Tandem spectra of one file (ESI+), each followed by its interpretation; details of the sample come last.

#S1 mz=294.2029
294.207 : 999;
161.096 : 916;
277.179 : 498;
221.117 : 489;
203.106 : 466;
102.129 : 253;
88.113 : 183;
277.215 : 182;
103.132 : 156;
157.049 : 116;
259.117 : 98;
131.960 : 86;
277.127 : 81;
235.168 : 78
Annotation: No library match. No confident formula. Fragments with one fitting formula: 102.129 C6H16N+, 88.113 C5H14N+. Retention time: 797 s.

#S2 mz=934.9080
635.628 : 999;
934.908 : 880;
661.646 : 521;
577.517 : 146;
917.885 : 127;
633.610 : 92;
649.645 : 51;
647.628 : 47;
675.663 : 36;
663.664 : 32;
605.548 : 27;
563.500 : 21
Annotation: Assigned ions: 917.885 C60H117O5+, 661.646 C44H85O3+, 649.645 C43H85O3+. Best ion formula, uncertain: C60H120NO5+. Retention time: 713 s.

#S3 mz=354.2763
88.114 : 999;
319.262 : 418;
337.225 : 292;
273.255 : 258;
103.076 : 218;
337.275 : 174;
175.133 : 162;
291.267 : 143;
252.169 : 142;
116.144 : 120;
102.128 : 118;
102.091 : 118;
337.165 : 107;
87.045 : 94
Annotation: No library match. No confident formula. Fragments with one fitting formula: 116.144 C7H18N+, 103.076 C5H11O2+, 102.128 C6H16N+. Retention time: 1007 s.

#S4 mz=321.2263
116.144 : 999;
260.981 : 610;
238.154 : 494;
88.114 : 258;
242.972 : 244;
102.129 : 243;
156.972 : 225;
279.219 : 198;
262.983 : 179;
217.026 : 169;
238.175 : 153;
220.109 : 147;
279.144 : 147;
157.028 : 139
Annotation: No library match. No confident formula. Fragments with one fitting formula: 116.144 C7H18N+. Retention time: 892 s.

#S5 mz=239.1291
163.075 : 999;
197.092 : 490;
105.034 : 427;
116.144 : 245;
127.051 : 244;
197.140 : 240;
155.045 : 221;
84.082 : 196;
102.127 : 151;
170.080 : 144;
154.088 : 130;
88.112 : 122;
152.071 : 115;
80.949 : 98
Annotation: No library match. No confident formula. Fragments with one fitting formula: 88.112 C5H14N+. Retention time: 977 s.

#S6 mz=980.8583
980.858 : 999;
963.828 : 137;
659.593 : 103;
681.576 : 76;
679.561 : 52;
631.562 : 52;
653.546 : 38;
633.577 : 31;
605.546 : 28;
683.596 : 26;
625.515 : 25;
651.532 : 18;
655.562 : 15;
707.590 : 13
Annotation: Fragment formulas: 679.561 C45H75O4+, 659.593 C43H79O4+, 631.562 C41H75O4+. Composition C63H114NO6+; not identified further. Estimated probability 0.99. Retention time: 646 s.

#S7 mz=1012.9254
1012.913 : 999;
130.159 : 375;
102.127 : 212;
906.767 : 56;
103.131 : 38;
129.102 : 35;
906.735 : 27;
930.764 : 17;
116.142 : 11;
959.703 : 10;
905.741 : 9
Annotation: Best ion formula, uncertain: C65H122NO6+. Estimated probability 0.76. Retention time: 625 s.

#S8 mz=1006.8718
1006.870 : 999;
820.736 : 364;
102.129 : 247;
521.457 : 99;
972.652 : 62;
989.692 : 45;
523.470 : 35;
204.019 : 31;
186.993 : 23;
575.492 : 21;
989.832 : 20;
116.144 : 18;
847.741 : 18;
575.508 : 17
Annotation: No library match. No confident formula. Fragments with one fitting formula: 116.144 C7H18N+, 102.129 C6H16N+. Retention time: 605 s.

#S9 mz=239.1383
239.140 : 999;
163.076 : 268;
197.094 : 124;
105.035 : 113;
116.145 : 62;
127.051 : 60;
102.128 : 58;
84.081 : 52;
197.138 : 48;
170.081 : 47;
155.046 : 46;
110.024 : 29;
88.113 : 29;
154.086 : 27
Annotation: Best ion formula, uncertain: C12H19N2O3+. The call may need more than this one scan. Estimated probability 0.63. Retention time: 1057 s.
Candidates for C12H15NO3 [M+NH4]+, with the chance of each: Carbofuran, CNC(=O)Oc1cccc2c1OC(C)(C)C2 19%; not listed 81%

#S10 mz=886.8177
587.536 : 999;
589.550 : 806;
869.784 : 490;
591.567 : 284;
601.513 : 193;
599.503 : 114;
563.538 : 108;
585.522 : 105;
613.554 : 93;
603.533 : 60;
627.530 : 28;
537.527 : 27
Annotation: Fragments: 591.567 C39H75O3+, 587.536 C39H71O3+, 563.538 C37H71O3+. Best ion formula, uncertain: C57H108NO5+. Retention time: 648 s.

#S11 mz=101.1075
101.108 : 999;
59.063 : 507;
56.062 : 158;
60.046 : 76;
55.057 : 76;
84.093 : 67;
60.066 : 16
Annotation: Best ion formula, uncertain: C5H13N2+. May be an in-source fragment. Retention time: 1109 s.

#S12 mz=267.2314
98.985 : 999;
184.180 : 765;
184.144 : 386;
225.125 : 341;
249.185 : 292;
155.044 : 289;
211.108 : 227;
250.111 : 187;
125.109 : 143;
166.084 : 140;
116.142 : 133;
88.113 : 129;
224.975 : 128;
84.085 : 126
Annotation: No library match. No confident formula. Retention time: 932 s.

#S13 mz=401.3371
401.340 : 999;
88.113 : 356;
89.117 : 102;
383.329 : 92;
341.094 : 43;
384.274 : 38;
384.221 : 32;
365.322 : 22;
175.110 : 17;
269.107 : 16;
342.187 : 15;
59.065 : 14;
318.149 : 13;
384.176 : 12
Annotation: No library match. Tentative formulas, best first: C22H45N2O4+ (32% of fragment height). The first would be C22H44N2O4 as [M+H]+. Under C22H45N2O4+: assigned ions: 383.329 C22H43N2O3+, 88.113 C5H14N+. Precursor loses H2O to 383.329. Retention time: 760 s.

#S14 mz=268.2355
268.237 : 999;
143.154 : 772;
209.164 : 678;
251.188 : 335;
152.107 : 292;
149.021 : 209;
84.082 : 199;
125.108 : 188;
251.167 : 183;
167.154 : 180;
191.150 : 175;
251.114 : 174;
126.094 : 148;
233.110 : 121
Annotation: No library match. No confident formula. Fragments with one fitting formula: 143.154 C8H19N2+. Retention time: 672 s.

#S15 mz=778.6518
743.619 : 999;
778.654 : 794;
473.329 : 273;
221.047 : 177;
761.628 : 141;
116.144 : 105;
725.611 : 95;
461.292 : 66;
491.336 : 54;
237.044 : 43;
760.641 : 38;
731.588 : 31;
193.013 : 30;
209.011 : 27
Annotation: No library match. No confident formula. Precursor loses NH3 to 761.628, H2O + NH3 to 743.619. Fragments with one fitting formula: 116.144 C7H18N+. Retention time: 1037 s.

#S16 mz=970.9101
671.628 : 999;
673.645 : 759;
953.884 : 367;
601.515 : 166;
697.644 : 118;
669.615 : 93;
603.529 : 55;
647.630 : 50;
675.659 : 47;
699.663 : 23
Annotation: Best ion formula, uncertain: C63H120NO5+. Another ion of the same compound would help confirm this. Estimated probability 0.63. Retention time: 689 s.

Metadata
Species: Homo sapiens
Sample: clinical group: control (non-SIDS death); material: postmortem serum; method: positive mode
Project: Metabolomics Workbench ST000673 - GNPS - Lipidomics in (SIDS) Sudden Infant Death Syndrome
